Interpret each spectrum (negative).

Scan(spectrum=1, prec_mz=353.0326, z="1-", ce=35, mz=[273.0764,152.0102,125.0231], y=[1.000,0.041,0.031], annotation=["C15H13O5- (SO3 lost)","",""])
Call: Likely formula C15H14O8S ([M-H]-, ion C15H13O8S-). A better scan would help confirm this. Eluted at 3.8 min.
Structure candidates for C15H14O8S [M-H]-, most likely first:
CC(C(=O)c1c(O)cc(O)cc1O)c1ccc(OS(=O)(=O)O)cc1 (0.09)
Dihydronaringenin-O-sulphate, O=C(CCc1ccc(OS(=O)(=O)O)cc1)c1c(O)cc(O)cc1O (0.03)
something else (0.88)

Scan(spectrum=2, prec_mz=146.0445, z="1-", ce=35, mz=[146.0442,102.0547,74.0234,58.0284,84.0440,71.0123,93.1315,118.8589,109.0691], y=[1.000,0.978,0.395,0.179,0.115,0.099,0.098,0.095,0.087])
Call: Mass differences fit CO2 to 102.0547, C2H5NO2 to 71.0123. Eluted at 3.8 min.

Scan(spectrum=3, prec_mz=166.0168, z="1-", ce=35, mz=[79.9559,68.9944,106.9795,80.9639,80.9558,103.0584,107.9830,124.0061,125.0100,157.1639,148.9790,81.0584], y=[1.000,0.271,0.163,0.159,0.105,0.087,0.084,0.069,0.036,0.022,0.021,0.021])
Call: Likely inorganic or metal-containing ion. Eluted at 3.8 min.

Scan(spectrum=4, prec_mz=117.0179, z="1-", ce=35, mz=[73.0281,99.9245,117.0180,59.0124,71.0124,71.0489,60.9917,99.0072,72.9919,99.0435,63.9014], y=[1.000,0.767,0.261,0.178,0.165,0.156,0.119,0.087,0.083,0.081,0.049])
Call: Mass differences fit CO2 to 73.0281. The spectrum may be mixed. Eluted at 3.9 min.

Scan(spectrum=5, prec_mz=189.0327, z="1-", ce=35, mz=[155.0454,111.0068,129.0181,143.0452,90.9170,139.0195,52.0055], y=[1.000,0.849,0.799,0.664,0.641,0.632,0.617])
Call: Composition C6H9N2O3S-; not identified further. A better scan would help confirm this. Eluted at 3.4 min.

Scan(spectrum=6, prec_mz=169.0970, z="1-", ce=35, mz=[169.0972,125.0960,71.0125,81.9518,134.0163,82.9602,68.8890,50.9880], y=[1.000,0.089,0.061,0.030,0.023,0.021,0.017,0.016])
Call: Tentative composition C8H13N2O2-. This spectrum alone may not be enough to confirm it. Eluted at 2.7 min.

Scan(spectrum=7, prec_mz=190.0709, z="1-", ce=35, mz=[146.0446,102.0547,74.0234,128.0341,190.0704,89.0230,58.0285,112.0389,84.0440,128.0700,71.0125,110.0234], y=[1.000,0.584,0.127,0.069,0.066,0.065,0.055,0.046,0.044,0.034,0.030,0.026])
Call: Tentative composition C7H12NO5-. This spectrum alone may not be enough to confirm it. Eluted at 3.9 min.

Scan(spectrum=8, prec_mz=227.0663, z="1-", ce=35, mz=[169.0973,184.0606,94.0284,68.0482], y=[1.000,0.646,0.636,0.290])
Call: Composition C9H11N2O5-; not identified further. The spectrum may be mixed. Eluted at 3.2 min.

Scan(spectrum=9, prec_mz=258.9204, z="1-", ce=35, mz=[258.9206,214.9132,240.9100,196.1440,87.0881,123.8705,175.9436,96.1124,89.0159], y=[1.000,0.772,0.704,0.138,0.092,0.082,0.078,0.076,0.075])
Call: Likely inorganic or metal-containing ion. Eluted at 3.0 min.

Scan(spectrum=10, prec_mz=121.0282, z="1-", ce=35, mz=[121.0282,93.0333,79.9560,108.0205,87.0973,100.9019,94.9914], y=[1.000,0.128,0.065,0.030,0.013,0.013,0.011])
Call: Mass differences fit CO to 93.0333. Low-mass fragments fit 108.0205 C4H2N3O-. Eluted at 2.9 min.

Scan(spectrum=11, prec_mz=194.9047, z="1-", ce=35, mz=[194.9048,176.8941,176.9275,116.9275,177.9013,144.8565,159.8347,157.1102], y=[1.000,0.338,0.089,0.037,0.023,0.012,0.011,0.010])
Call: Likely inorganic or metal-containing ion. Eluted at 3.2 min.

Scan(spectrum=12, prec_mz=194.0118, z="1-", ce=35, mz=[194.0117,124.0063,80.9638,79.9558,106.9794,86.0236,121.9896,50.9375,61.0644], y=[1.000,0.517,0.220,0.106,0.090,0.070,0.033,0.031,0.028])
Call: Likely formula C5H9NO5S ([M-H]-, ion C5H8NO5S-). Eluted at 3.1 min.

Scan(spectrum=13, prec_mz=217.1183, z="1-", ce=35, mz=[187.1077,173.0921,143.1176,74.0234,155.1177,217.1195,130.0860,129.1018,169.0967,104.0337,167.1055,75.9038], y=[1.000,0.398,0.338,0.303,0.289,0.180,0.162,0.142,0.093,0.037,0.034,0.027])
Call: Mass differences fit CH2O to 187.1077, C2H2O3 to 143.1176. Eluted at 3.2 min.

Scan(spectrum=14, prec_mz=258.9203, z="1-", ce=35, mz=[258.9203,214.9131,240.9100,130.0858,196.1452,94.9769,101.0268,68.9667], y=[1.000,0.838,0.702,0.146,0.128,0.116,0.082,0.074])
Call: Likely inorganic or metal-containing ion. Eluted at 3.6 min.

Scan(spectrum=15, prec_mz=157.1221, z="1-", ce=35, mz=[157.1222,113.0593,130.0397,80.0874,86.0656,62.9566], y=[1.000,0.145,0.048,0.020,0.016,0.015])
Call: Tentative composition C9H17O2-. A better scan would help confirm this. Eluted at 2.6 min.

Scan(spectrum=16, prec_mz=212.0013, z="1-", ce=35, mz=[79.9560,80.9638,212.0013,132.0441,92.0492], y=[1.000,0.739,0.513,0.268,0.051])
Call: Composition C8H6NO4S-; not identified further. A better scan would help confirm this. Eluted at 3.3 min.

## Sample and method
Sample origin: Mus musculus
MS platform: Thermo Q Exactive Orbitrap
Study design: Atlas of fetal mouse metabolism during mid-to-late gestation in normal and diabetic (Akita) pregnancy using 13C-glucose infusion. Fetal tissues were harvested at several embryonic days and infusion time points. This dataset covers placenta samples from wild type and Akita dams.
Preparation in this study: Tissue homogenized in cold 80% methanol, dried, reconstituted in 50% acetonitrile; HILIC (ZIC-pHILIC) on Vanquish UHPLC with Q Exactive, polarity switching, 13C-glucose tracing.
Material: placenta
Genotype: wild type
Method: HILIC, polarity switching, 13C-glucose tracing
Sample: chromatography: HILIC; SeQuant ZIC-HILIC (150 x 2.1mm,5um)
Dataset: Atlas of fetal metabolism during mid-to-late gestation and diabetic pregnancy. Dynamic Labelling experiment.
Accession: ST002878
